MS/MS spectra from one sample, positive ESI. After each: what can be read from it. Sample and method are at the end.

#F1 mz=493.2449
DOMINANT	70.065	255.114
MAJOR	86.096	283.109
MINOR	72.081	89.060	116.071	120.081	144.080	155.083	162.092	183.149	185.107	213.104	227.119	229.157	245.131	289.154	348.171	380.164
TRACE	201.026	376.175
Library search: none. Formula: undetermined. Fragments with one fitting formula: 144.080 C10H10N+, 120.081 C8H10N+, 116.071 C5H10NO2+, 89.060 C4H9O2+, 86.096 C5H12N+, 72.081 C4H10N+, 70.065 C4H8N+. Possible markers: 86.096 (leucine or isoleucine immonium), 70.065 (proline immonium). tR 347 s.

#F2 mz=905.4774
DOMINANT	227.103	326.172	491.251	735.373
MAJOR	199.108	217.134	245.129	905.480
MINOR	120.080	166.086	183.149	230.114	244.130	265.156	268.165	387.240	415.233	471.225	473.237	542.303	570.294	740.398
[M+H]+ of C46H64N8O11; a weak lead is CC(NC(=O)C(N)C(C)C)C(=O)N1CCCC1C(=O)NC(Cc1ccccc1)C(=O)N1CCCC1C(=O)NC(CCC(=O)O)C(=O)NC(C(=O)NC(Cc1ccccc1)C(=O)O)C(C)C or something close to it. Class: Carboxylic acids and derivatives. Estimated probability 0.52. tR 348 s.
Ranked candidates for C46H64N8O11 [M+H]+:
  CC(NC(=O)C(N)C(C)C)C(=O)N1CCCC1C(=O)NC(Cc1ccccc1)C(=O)N1CCCC1C(=O)NC(CCC(=O)O)C(=O)NC(C(=O)NC(Cc1ccccc1)C(=O)O)C(C)C, p=24%
  something else, p=76%
Peaks:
  120.080: C8H10N+
  166.086: C9H12NO2+
  183.149: C10H19N2O+
  199.108: C9H15N2O3+
  217.134: C13H17N2O+
  227.103: C10H15N2O4+
  245.129: C14H17N2O2+
  265.156: C14H21N2O3+
  268.165: C13H22N3O3+
  905.480: precursor

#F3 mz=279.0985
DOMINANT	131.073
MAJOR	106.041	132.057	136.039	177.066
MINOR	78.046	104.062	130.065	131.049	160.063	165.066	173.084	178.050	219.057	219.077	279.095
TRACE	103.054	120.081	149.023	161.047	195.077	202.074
Ion C13H15N2O5+, likely [M+H]+ of C13H14N2O5; structure open. Estimated probability 0.86. tR 349 s.
Peaks:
  78.046: C6H6+•
  106.041: C7H6O+•
  120.081: C8H10N+ (C5H5NO5 lost)
  130.065: C9H8N+ (C4H7NO5 lost)
  131.049: C9H7O+ (C4H8N2O4 lost)
  131.073: C9H9N+•
  132.057: C9H8O+•
  136.039: C7H6NO2+ (C6H9NO3 lost)
  160.063: C9H8N2O+•
  165.066: C8H9N2O2+ (C5H6O3 lost)
  173.084: C11H11NO+•
  177.066: C9H9N2O2+ (C4H6O3 lost)
  178.050: C9H8NO3+ (C4H7NO2 lost)
  219.077: C11H11N2O3+ (C2H4O2 lost)
  279.095: precursor

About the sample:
Sample origin: Escherichia coli
Instrument: Orbitrap ID-X
Study design: Lasso peptide biosynthetic gene clusters were expressed in heterologous hosts (Burkholderia, Escherichia coli, Streptomyces coelicolor). Cultures were grown in different media and extracted with several methods, with empty-vector strains as controls.
Preparation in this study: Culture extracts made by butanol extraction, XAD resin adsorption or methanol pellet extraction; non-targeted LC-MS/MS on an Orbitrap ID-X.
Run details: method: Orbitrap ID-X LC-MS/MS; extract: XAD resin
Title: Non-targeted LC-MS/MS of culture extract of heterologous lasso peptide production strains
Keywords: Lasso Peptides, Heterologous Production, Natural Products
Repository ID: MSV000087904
